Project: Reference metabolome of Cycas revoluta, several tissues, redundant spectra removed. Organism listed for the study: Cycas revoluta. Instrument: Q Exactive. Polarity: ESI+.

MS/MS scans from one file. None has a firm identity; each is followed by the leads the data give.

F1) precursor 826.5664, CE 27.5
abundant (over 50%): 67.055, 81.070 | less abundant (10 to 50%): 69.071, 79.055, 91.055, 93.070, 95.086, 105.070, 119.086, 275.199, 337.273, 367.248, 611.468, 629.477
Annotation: Small ions: 119.086 C9H11+, 105.070 C8H9+, 95.086 C7H11+, 93.070 C7H9+, 91.055 C7H7+, 81.070 C6H9+, 79.055 C6H7+, 67.055 C5H7+. No confident formula. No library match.

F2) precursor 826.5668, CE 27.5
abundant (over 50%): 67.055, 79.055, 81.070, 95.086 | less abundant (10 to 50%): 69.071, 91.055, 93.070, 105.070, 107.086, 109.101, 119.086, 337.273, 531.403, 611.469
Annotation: Small ions: 119.086 C9H11+, 109.101 C8H13+, 107.086 C8H11+, 105.070 C8H9+, 95.086 C7H11+, 93.070 C7H9+, 91.055 C7H7+, 81.070 C6H9+, 79.055 C6H7+, 69.071 C5H9+, 67.055 C5H7+. No confident formula. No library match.

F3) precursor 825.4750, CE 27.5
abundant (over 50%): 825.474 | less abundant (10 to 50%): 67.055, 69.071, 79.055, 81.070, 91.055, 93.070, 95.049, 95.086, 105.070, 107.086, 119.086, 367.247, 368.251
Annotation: Small ions: 119.086 C9H11+, 107.086 C8H11+, 105.070 C8H9+, 95.086 C7H11+, 95.049 C6H7O+, 93.070 C7H9+, 91.055 C7H7+, 81.070 C6H9+, 79.055 C6H7+, 69.071 C5H9+, 67.055 C5H7+. No confident formula. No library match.

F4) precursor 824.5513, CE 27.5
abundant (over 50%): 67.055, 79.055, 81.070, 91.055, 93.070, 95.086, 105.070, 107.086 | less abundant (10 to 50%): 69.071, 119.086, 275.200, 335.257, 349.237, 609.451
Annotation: Small ions: 119.086 C9H11+, 107.086 C8H11+, 105.070 C8H9+, 95.086 C7H11+, 93.070 C7H9+, 91.055 C7H7+, 81.070 C6H9+, 79.055 C6H7+, 69.071 C5H9+, 67.055 C5H7+. No confident formula. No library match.

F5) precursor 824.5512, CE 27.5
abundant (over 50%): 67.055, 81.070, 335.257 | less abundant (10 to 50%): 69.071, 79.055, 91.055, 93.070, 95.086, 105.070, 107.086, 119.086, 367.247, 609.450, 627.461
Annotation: Small ions: 119.086 C9H11+, 107.086 C8H11+, 105.070 C8H9+, 95.086 C7H11+, 93.070 C7H9+, 91.055 C7H7+, 81.070 C6H9+, 79.055 C6H7+, 69.071 C5H9+, 67.055 C5H7+. No confident formula. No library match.

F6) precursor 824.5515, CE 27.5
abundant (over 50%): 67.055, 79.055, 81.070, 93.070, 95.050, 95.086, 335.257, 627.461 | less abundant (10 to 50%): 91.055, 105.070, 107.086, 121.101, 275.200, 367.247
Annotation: Small ions: 121.101 C9H13+, 107.086 C8H11+, 105.070 C8H9+, 95.086 C7H11+, 95.050 C6H7O+, 93.070 C7H9+, 91.055 C7H7+, 81.070 C6H9+, 79.055 C6H7+. No confident formula. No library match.

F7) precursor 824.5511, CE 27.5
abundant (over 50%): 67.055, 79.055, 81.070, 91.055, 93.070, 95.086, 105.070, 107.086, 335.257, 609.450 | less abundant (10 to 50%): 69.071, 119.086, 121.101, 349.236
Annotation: Small ions: 121.101 C9H13+, 119.086 C9H11+, 107.086 C8H11+, 105.070 C8H9+, 95.086 C7H11+, 93.070 C7H9+, 91.055 C7H7+, 81.070 C6H9+, 79.055 C6H7+, 69.071 C5H9+, 67.055 C5H7+. No confident formula. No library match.

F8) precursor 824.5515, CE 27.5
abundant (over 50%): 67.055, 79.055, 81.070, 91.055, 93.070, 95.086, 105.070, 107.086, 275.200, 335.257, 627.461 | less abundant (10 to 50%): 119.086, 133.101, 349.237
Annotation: Small ions: 133.101 C10H13+, 119.086 C9H11+, 107.086 C8H11+, 105.070 C8H9+, 95.086 C7H11+, 93.070 C7H9+, 91.055 C7H7+, 81.070 C6H9+, 79.055 C6H7+. No confident formula. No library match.

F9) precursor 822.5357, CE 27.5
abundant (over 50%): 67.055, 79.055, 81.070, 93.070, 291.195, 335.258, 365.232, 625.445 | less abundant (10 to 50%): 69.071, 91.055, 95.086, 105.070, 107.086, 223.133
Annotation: Ion C45H76NO12+, likely [M+NH4]+ of C45H72O12; structure open.
Annotated peaks: 625.445 = C39H61O6+ | 365.232 = C21H33O5+ | 335.258 = C21H35O3+ | 291.195 = C18H27O3+ | 223.133 = C13H19O3+ | 107.086 = C8H11+ | 105.070 = C8H9+ | 95.086 = C7H11+ | 93.070 = C7H9+ | 91.055 = C7H7+ | 81.070 = C6H9+ | 79.055 = C6H7+ | 69.071 = C5H9+ | 67.055 = C5H7+

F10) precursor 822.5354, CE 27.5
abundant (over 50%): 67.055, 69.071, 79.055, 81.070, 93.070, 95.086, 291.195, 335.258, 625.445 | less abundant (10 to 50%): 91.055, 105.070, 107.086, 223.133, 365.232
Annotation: Ion C45H76NO12+, likely [M+NH4]+ of C45H72O12; structure open.
Annotated peaks: 625.445 = C39H61O6+ | 365.232 = C21H33O5+ | 335.258 = C21H35O3+ | 291.195 = C18H27O3+ | 223.133 = C13H19O3+ | 107.086 = C8H11+ | 105.070 = C8H9+ | 95.086 = C7H11+ | 93.070 = C7H9+ | 91.055 = C7H7+ | 81.070 = C6H9+ | 79.055 = C6H7+ | 69.071 = C5H9+ | 67.055 = C5H7+

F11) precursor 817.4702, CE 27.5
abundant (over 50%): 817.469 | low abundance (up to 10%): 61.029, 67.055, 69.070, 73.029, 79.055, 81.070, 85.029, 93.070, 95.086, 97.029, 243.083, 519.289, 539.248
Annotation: Small ions: 97.029 C5H5O2+, 95.086 C7H11+, 93.070 C7H9+, 85.029 C4H5O2+, 81.070 C6H9+, 79.055 C6H7+, 73.029 C3H5O2+, 69.070 C5H9+, 67.055 C5H7+. No confident formula. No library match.

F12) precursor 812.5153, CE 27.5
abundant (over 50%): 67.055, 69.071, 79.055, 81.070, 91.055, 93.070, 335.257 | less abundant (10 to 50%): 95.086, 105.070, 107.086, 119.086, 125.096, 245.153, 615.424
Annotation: Ion formula probably C43H74NO13+.
Annotated peaks: 615.424 = C37H59O7+ | 335.257 = C21H35O3+ | 245.153 = C16H21O2+ | 125.096 = C8H13O+ | 119.086 = C9H11+ | 107.086 = C8H11+ | 105.070 = C8H9+ | 95.086 = C7H11+ | 93.070 = C7H9+ | 91.055 = C7H7+ | 81.070 = C6H9+ | 79.055 = C6H7+ | 69.071 = C5H9+ | 67.055 = C5H7+

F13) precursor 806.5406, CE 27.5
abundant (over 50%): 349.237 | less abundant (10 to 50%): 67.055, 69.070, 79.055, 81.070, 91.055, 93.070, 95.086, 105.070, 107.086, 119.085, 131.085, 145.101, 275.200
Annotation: Small ions: 145.101 C11H13+, 131.085 C10H11+, 119.085 C9H11+, 107.086 C8H11+, 105.070 C8H9+, 95.086 C7H11+, 93.070 C7H9+, 91.055 C7H7+, 81.070 C6H9+, 79.055 C6H7+, 69.070 C5H9+. No confident formula. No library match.

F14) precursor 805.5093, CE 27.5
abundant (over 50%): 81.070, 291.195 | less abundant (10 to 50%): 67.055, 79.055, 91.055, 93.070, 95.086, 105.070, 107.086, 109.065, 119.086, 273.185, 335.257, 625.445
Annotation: Ion formula probably C45H73O12+.
Annotated peaks: 625.445 = C39H61O6+ | 335.257 = C21H35O3+ | 291.195 = C18H27O3+ | 273.185 = C18H25O2+ | 119.086 = C9H11+ | 109.065 = C7H9O+ | 107.086 = C8H11+ | 105.070 = C8H9+ | 95.086 = C7H11+ | 93.070 = C7H9+ | 91.055 = C7H7+ | 81.070 = C6H9+ | 79.055 = C6H7+ | 67.055 = C5H7+

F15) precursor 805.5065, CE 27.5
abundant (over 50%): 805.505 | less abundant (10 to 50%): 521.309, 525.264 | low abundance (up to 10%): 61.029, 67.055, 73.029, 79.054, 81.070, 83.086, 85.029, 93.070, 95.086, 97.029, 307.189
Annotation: Small ions: 97.029 C5H5O2+, 95.086 C7H11+, 93.070 C7H9+, 85.029 C4H5O2+, 83.086 C6H11+, 81.070 C6H9+, 79.054 C6H7+, 73.029 C3H5O2+, 67.055 C5H7+, 61.029 C2H5O2+. No confident formula. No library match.

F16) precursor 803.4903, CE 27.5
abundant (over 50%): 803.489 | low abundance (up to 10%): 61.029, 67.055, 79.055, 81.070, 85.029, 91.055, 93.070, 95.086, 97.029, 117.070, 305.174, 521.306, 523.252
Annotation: Small ions: 117.070 C9H9+, 97.029 C5H5O2+, 95.086 C7H11+, 93.070 C7H9+, 91.055 C7H7+, 85.029 C4H5O2+, 81.070 C6H9+, 79.055 C6H7+, 67.055 C5H7+. No confident formula. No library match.

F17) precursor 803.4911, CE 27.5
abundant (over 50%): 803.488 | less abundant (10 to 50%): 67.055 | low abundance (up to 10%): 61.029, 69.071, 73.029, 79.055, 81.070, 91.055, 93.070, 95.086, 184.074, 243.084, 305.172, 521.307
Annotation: Small ions: 95.086 C7H11+, 93.070 C7H9+, 91.055 C7H7+, 81.070 C6H9+, 79.055 C6H7+, 73.029 C3H5O2+, 69.071 C5H9+, 61.029 C2H5O2+. No confident formula. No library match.

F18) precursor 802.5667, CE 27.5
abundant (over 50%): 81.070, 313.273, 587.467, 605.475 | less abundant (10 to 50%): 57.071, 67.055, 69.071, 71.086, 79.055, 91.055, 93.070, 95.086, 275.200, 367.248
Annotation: Small ions: 95.086 C7H11+, 93.070 C7H9+, 91.055 C7H7+, 81.070 C6H9+, 79.055 C6H7+, 71.086 C5H11+, 67.055 C5H7+. No confident formula. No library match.

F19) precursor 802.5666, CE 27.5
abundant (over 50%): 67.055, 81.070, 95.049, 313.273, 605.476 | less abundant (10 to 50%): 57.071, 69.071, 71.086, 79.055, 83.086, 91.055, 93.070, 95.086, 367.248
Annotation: Small ions: 95.086 C7H11+, 95.049 C6H7O+, 93.070 C7H9+, 91.055 C7H7+, 83.086 C6H11+, 81.070 C6H9+, 79.055 C6H7+, 71.086 C5H11+, 69.071 C5H9+, 67.055 C5H7+. No confident formula. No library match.

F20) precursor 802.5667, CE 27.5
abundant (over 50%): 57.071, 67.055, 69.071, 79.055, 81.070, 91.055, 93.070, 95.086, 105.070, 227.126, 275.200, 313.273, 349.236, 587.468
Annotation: Small ions: 105.070 C8H9+, 95.086 C7H11+, 93.070 C7H9+, 91.055 C7H7+, 81.070 C6H9+, 79.055 C6H7+, 69.071 C5H9+, 67.055 C5H7+. No confident formula. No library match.

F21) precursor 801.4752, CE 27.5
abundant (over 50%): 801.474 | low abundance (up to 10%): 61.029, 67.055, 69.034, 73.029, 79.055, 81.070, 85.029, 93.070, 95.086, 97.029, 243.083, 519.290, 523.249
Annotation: Ion formula probably C43H70NaO12+.
Annotated peaks: 801.474 = precursor | 97.029 = C5H5O2+ | 95.086 = C7H11+ | 93.070 = C7H9+ | 85.029 = C4H5O2+ | 81.070 = C6H9+ | 79.055 = C6H7+ | 73.029 = C3H5O2+ | 69.034 = C4H5O+ | 67.055 = C5H7+ | 61.029 = C2H5O2+

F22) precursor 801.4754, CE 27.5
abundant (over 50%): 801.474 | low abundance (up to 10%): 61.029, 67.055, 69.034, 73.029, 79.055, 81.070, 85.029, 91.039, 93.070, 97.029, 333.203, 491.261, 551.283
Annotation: Ion formula probably C43H70NaO12+.
Annotated peaks: 801.474 = precursor | 551.283 = C27H44NaO10+ | 491.261 = C25H40NaO8+ | 333.203 = C18H30NaO4+ | 97.029 = C5H5O2+ | 93.070 = C7H9+ | 91.039 = C3H7O3+ | 85.029 = C4H5O2+ | 81.070 = C6H9+ | 79.055 = C6H7+ | 73.029 = C3H5O2+ | 69.034 = C4H5O+ | 67.055 = C5H7+ | 61.029 = C2H5O2+

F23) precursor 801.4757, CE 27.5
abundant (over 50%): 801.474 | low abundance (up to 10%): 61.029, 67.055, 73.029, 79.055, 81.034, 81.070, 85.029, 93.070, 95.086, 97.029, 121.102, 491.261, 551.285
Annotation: Ion formula probably C43H70NaO12+.
Annotated peaks: 801.474 = precursor | 491.261 = C25H40NaO8+ | 121.102 = C9H13+ | 97.029 = C5H5O2+ | 95.086 = C7H11+ | 93.070 = C7H9+ | 85.029 = C4H5O2+ | 81.070 = C6H9+ | 81.034 = C5H5O+ | 79.055 = C6H7+ | 73.029 = C3H5O2+ | 67.055 = C5H7+ | 61.029 = C2H5O2+

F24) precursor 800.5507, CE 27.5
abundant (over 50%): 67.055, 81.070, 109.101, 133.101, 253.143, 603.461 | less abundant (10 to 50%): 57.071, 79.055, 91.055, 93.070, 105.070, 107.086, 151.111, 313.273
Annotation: Small ions: 133.101 C10H13+, 109.101 C8H13+, 107.086 C8H11+, 105.070 C8H9+, 93.070 C7H9+, 91.055 C7H7+, 81.070 C6H9+, 79.055 C6H7+, 67.055 C5H7+. No confident formula. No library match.

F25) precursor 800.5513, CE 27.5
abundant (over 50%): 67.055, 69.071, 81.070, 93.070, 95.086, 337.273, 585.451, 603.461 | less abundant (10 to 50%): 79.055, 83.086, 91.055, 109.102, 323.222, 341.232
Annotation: Small ions: 109.102 C8H13+, 95.086 C7H11+, 93.070 C7H9+, 91.055 C7H7+, 83.086 C6H11+, 81.070 C6H9+, 79.055 C6H7+, 69.071 C5H9+, 67.055 C5H7+. No confident formula. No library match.

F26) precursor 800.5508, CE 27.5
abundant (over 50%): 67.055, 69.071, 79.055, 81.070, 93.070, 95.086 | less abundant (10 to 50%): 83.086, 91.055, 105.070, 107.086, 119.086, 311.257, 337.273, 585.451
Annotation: Small ions: 119.086 C9H11+, 107.086 C8H11+, 105.070 C8H9+, 95.086 C7H11+, 93.070 C7H9+, 91.055 C7H7+, 83.086 C6H11+, 81.070 C6H9+, 79.055 C6H7+, 69.071 C5H9+, 67.055 C5H7+. No confident formula. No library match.

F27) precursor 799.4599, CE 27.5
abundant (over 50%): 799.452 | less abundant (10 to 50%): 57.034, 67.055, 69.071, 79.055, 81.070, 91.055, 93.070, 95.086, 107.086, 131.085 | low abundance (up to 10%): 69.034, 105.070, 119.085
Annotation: Small ions: 131.085 C10H11+, 119.085 C9H11+, 107.086 C8H11+, 105.070 C8H9+, 95.086 C7H11+, 93.070 C7H9+, 91.055 C7H7+, 81.070 C6H9+, 79.055 C6H7+, 69.034 C4H5O+, 57.034 C3H5O+. No confident formula. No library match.

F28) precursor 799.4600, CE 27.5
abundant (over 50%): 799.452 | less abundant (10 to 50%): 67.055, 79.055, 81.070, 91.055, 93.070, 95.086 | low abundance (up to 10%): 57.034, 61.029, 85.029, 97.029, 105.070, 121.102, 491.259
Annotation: Small ions: 121.102 C9H13+, 105.070 C8H9+, 97.029 C5H5O2+, 95.086 C7H11+, 93.070 C7H9+, 91.055 C7H7+, 85.029 C4H5O2+, 81.070 C6H9+, 79.055 C6H7+, 67.055 C5H7+. No confident formula. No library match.

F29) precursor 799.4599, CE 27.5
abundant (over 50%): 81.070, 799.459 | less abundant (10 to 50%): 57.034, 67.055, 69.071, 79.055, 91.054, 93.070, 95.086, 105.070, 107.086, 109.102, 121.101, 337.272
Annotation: Small ions: 121.101 C9H13+, 109.102 C8H13+, 107.086 C8H11+, 105.070 C8H9+, 95.086 C7H11+, 93.070 C7H9+, 91.054 C7H7+, 81.070 C6H9+, 79.055 C6H7+, 69.071 C5H9+, 67.055 C5H7+. No confident formula. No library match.
